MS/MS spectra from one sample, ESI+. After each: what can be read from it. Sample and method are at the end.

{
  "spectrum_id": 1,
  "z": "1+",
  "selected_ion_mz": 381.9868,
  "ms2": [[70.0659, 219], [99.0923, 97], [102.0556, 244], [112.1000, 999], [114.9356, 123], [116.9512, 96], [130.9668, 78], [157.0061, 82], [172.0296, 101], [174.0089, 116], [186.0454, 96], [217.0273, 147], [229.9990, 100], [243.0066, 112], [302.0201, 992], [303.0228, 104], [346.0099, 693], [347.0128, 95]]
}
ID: Probably not a sample metabolite as such: iron adduct ion, FeC13H12NO9+. Confidence 0.62. Observed at 91 s.

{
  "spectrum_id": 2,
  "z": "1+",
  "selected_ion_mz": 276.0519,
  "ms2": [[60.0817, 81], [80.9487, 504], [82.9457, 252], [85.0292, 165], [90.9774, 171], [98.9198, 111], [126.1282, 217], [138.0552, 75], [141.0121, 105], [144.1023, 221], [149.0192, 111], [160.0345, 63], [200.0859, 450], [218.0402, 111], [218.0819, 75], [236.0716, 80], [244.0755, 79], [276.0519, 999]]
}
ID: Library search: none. No confident formula. Small ions: 85.0292 C4H5O2+, 60.0817 C3H10N+. Observed at 100 s.

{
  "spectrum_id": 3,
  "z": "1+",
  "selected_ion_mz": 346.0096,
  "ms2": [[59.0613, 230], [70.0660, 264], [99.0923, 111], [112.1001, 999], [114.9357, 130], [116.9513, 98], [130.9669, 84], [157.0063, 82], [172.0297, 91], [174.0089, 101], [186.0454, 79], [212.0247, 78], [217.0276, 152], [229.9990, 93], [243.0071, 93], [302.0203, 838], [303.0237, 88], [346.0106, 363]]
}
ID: Probably not a sample metabolite as such: iron adduct ion, FeC10H14N2O8+. Confidence 0.56. Observed at 99 s.

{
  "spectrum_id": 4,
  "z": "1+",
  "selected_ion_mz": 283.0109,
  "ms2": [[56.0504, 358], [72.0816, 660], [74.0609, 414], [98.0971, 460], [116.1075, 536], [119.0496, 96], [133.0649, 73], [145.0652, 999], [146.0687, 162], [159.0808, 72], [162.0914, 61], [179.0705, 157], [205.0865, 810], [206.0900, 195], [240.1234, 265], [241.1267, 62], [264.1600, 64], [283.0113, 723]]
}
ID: Best ion formula, uncertain: C6H14NaO7P2+. Another ion of the same compound would help confirm this. Observed at 97 s.

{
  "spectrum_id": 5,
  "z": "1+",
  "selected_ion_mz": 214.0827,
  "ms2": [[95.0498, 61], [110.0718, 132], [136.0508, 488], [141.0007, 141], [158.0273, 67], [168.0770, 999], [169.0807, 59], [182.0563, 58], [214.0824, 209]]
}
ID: [M+H]+ of C8H11N3O4, probably 3-(1H-imidazol-5-yl)-2-(methoxycarbonylamino)propanoic acid, COC(=O)NC(Cc1cnc[nH]1)C(=O)O. Confidence 0.74. Observed at 96 s.
Structure candidates for C8H11N3O4 [M+H]+, most likely first: 3-(1H-imidazol-5-yl)-2-(methoxycarbonylamino)propanoic acid, COC(=O)NC(Cc1cnc[nH]1)C(=O)O 74% | none of these 26%
Fragment ions: m/z 95.0498 C6H7O+ loss of C2H5N3O3 | m/z 110.0718 C5H8N3+ histidine immonium | m/z 136.0508 C6H6N3O+ loss of C2H6O3 | m/z 168.0770 C7H10N3O2+ loss of CH2O2 | m/z 182.0563 C7H8N3O3+ loss of CH4O | m/z 214.0824 precursor

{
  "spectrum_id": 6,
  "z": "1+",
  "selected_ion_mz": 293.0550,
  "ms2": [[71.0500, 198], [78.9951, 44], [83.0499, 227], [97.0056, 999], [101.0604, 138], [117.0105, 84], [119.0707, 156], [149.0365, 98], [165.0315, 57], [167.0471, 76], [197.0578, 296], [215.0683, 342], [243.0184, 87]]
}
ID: C7H19O8P2+; most likely C7H18O8P2 as [M+H]+. No structure assigned. This scan alone may not settle the call. Confidence 0.89. Observed at 98 s.
Structure candidates for C7H18O8P2 [M+H]+, most likely first: CP(=O)(O)OCC(CO)(CO)COP(C)(=O)O 37% | none of these 63%
Fragment ions: m/z 71.0500 C4H7O+ | m/z 83.0499 C5H7O+ | m/z 97.0056 CH6O3P+ loss of C6H13O5P | m/z 101.0604 C5H9O2+ loss of C2H10O6P2 | m/z 119.0707 C5H11O3+ loss of C2H8O5P2 | m/z 149.0365 C5H10O3P+ loss of C2H9O5P | m/z 165.0315 C5H10O4P+ loss of C2H9O4P | m/z 167.0471 C5H12O4P+ loss of C2H7O4P | m/z 197.0578 C6H14O5P+ loss of CH5O3P | m/z 243.0184 C6H13O6P2+ loss of CH6O2

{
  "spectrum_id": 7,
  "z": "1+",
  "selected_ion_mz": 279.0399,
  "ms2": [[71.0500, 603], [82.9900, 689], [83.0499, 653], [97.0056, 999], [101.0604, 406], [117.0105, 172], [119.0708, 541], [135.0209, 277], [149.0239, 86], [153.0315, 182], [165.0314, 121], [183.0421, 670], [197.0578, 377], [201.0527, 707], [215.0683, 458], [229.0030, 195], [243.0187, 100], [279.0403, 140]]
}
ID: Best ion formula, uncertain: C8H17KO6P+. Another ion of the same compound would help confirm this. Confidence 0.71. Observed at 92 s.
Fragment ions: m/z 71.0500 C4H7O+ | m/z 83.0499 C5H7O+ loss of C3H10KO5P | m/z 101.0604 C5H9O2+ loss of C3H8KO4P | m/z 119.0708 C5H11O3+ loss of C3H6KO3P | m/z 229.0030 C7H11KO4P+ loss of CH6O2 | m/z 243.0187 C8H13KO4P+ loss of 2 H2O | m/z 279.0403 precursor

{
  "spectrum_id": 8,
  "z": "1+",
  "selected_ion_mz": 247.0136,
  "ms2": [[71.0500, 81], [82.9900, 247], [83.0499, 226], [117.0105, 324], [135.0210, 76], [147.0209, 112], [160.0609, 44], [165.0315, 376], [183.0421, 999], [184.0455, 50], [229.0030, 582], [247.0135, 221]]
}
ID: C5H13O7P2+; most likely C5H12O7P2 as [M+H]+. No structure assigned. Confidence 0.90. Observed at 92 s.
Fragment ions: m/z 71.0500 C4H7O+ loss of CH6O6P2 | m/z 82.9900 H4O3P+ loss of C5H9O4P | m/z 83.0499 C5H7O+ loss of H6O6P2 | m/z 135.0210 C4H8O3P+ loss of CH5O4P | m/z 147.0209 C5H8O3P+ loss of H5O4P | m/z 165.0315 C5H10O4P+ loss of H3O3P | m/z 229.0030 C5H11O6P2+ loss of H2O | m/z 247.0135 precursor

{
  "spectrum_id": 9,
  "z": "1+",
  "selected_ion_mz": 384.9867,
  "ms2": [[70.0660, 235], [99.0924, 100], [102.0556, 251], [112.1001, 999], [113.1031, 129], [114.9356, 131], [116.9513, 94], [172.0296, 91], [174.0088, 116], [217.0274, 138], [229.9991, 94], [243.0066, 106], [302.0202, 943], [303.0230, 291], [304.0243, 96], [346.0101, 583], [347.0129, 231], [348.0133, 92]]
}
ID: Probably not a sample metabolite as such: iron adduct ion, FeC13H13O10+. Confidence 0.71. Observed at 94 s.

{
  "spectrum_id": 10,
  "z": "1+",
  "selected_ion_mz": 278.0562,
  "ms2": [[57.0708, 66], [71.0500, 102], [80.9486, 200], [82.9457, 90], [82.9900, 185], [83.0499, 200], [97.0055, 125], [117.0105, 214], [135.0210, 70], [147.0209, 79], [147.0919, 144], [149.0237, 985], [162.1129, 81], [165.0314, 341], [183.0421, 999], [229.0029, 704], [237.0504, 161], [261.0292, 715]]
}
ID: Best ion formula, uncertain: C6H18NO7P2+. Confidence 0.52. Observed at 100 s.
Fragment ions: m/z 57.0708 C4H9+ | m/z 71.0500 C4H7O+ | m/z 82.9900 H4O3P+ loss of C6H14NO4P | m/z 83.0499 C5H7O+ loss of CH11NO6P2 | m/z 97.0055 CH6O3P+ loss of C5H12NO4P | m/z 135.0210 C4H8O3P+ loss of C2H10NO4P | m/z 147.0209 C5H8O3P+ loss of CH10NO4P | m/z 165.0314 C5H10O4P+ loss of CH8NO3P | m/z 229.0029 C5H11O6P2+ loss of CH7NO | m/z 261.0292 C6H15O7P2+ loss of NH3

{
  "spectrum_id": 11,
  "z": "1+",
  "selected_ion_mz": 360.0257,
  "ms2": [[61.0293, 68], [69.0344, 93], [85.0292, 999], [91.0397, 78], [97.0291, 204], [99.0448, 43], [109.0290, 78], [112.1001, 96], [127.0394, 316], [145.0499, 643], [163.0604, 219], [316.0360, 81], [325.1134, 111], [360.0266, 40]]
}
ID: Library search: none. No confident formula. Small ions: 91.0397 C3H7O3+, 85.0292 C4H5O2+, 61.0293 C2H5O2+. Observed at 94 s.

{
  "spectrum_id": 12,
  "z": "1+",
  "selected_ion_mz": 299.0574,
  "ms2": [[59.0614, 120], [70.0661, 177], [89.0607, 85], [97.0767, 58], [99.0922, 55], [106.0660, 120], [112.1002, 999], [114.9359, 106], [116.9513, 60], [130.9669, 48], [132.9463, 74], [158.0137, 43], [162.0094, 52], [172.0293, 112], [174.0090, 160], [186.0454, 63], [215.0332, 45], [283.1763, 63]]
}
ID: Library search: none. No confident formula. Small ions: 106.0660 C7H8N+, 97.0767 C5H9N2+, 89.0607 C4H9O2+, 70.0661 C4H8N+, 59.0614 C2H7N2+. Observed at 92 s.

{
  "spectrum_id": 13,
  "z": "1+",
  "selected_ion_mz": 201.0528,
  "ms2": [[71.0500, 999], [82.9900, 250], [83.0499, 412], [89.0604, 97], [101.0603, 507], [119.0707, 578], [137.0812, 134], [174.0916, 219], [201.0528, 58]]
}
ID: [M+H]+ of C5H13O6P, probably OCC(CO)(CO)COP(O)O. Confidence 0.72. Observed at 92 s.
Structure candidates for C5H13O6P [M+H]+, most likely first: OCC(CO)(CO)COP(O)O 72% | none of these 28%
Fragment ions: m/z 71.0500 C4H7O+ loss of CH7O5P | m/z 82.9900 H4O3P+ loss of C5H10O3 | m/z 83.0499 C5H7O+ loss of H7O5P | m/z 89.0604 C4H9O2+ loss of CH5O4P | m/z 101.0603 C5H9O2+ loss of H5O4P | m/z 119.0707 C5H11O3+ (piece *CC(CO)(CO)CO) | m/z 201.0528 precursor

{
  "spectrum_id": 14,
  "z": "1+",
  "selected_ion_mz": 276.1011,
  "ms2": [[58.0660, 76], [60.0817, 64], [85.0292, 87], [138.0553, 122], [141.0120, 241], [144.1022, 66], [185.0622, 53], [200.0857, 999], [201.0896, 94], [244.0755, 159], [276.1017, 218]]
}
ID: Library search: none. Formula candidates: C10H18N3O4S+ (score 0.40, explains 95%). Neutral losses: CH4O to 244.0755. Small ions: 85.0292 C4H5O2+, 60.0817 C3H10N+, 58.0660 C3H8N+. Observed at 96 s.

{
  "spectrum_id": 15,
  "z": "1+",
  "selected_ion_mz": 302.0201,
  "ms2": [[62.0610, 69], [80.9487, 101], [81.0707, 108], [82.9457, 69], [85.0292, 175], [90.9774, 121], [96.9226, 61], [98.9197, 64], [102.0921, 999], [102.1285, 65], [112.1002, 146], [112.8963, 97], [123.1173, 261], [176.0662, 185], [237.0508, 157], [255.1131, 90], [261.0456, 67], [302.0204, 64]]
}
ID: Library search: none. No confident formula. Small ions: 85.0292 C4H5O2+, 81.0707 C6H9+, 62.0610 C2H8NO+. Observed at 100 s.

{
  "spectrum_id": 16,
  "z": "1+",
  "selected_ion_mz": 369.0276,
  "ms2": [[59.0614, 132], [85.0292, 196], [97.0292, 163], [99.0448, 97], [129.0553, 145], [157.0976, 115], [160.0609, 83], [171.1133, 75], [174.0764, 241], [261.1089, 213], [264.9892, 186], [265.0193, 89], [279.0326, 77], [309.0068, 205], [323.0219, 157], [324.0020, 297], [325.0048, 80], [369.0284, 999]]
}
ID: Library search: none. No confident formula. Neutral losses: CH2O2 to 323.0219, C2H4O2 to 309.0068. Small ions: 85.0292 C4H5O2+, 59.0614 C2H7N2+. Observed at 92 s.

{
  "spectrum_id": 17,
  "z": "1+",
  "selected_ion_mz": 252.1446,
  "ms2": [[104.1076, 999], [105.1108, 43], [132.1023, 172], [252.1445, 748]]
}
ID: C10H22NO6+; most likely C10H22NO6 as [M]+. No structure assigned. Confidence 0.80. Observed at 94 s.
Structure candidates for C10H22NO6 [M]+, most likely first: C[N+](C)(C)CCOC(=O)C(O)C(O)C(O)CO (in silico) 20% | none of these 80%
Fragment ions: m/z 104.1076 C5H14NO+ loss of C5H8O5 | m/z 132.1023 C6H14NO2+ loss of C4H8O4 | m/z 252.1445 precursor

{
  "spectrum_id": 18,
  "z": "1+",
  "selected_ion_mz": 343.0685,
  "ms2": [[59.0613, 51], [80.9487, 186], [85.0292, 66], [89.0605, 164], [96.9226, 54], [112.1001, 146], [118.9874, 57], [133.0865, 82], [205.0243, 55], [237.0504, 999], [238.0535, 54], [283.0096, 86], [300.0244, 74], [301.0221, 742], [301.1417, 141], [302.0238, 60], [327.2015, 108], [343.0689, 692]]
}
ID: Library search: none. No confident formula. Neutral losses: C3H6 to 301.0221. Small ions: 89.0605 C4H9O2+, 85.0292 C4H5O2+, 59.0613 C2H7N2+. Observed at 99 s.

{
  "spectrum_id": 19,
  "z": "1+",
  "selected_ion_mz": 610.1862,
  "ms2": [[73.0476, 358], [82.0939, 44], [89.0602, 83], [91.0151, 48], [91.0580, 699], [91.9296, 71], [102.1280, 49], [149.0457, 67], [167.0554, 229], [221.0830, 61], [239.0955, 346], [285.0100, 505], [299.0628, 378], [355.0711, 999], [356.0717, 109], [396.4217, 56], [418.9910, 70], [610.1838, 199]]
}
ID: Likely siloxane background ion. Confidence 0.95. Observed at 91 s.

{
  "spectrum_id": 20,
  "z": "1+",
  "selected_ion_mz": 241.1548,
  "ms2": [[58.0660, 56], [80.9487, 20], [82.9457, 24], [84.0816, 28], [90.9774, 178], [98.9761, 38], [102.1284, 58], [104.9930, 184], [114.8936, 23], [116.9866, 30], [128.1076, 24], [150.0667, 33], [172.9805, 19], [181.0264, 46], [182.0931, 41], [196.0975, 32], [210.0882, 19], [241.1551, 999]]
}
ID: Best ion formula, uncertain: C12H21N2O3+. This spectrum alone may not be enough to confirm it. Observed at 99 s.

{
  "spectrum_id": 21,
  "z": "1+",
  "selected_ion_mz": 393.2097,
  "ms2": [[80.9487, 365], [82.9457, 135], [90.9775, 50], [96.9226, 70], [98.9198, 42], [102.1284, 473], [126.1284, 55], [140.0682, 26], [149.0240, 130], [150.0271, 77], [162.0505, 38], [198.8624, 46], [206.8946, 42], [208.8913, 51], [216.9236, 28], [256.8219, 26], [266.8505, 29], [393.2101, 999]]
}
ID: Best ion formula, uncertain: C16H34NaO9+. Another ion of the same compound would help confirm this. Observed at 101 s.

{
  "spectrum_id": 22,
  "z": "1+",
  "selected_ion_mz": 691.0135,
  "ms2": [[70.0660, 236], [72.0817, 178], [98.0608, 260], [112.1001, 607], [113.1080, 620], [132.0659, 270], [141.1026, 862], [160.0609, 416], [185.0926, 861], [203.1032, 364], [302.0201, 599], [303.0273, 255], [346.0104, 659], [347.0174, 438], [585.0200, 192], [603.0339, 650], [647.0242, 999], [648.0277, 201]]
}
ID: Possibly a dimer of the ion at 346.0104. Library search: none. No confident formula. Neutral losses: CO2 to 647.0242. Small ions: 132.0659 C5H10NO3+, 113.1080 C6H13N2+, 72.0817 C4H10N+, 70.0660 C4H8N+. Observed at 92 s.

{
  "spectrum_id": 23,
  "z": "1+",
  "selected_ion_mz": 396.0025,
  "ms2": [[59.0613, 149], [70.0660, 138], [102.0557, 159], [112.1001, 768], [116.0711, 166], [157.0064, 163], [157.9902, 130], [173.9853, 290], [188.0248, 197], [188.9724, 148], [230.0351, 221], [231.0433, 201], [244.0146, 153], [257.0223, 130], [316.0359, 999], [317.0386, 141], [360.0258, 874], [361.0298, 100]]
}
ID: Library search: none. No confident formula. Neutral losses: HCl to 360.0258, HPO3 to 316.0359. Small ions: 116.0711 C5H10NO2+, 102.0557 C4H8NO2+, 70.0660 C4H8N+, 59.0613 C2H7N2+. Observed at 94 s.

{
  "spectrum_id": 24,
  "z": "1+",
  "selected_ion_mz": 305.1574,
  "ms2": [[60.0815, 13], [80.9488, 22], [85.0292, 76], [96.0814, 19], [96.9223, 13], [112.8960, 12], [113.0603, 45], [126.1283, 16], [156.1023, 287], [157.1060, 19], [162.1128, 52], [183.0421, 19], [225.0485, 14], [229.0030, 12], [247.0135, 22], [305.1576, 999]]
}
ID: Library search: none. No confident formula. Small ions: 126.1283 C8H16N+, 96.0814 C6H10N+, 85.0292 C4H5O2+. Observed at 99 s.

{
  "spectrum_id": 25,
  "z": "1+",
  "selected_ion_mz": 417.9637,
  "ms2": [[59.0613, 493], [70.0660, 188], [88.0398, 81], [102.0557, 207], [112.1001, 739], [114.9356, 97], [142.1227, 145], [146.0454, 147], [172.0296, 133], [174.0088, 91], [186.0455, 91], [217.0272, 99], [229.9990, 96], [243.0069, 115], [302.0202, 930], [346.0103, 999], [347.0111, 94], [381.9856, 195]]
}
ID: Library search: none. No confident formula. Small ions: 102.0557 C4H8NO2+, 88.0398 C3H6NO2+, 70.0660 C4H8N+, 59.0613 C2H7N2+. Observed at 95 s.

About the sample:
Sample origin: Homo sapiens
Instrument: Q-Exactive
Preparation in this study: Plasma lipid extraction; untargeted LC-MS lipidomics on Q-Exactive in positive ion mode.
Material: plasma
Clinical group: early-stage lung cancer
Method: positive mode LC-MS, Q-Exactive
Project: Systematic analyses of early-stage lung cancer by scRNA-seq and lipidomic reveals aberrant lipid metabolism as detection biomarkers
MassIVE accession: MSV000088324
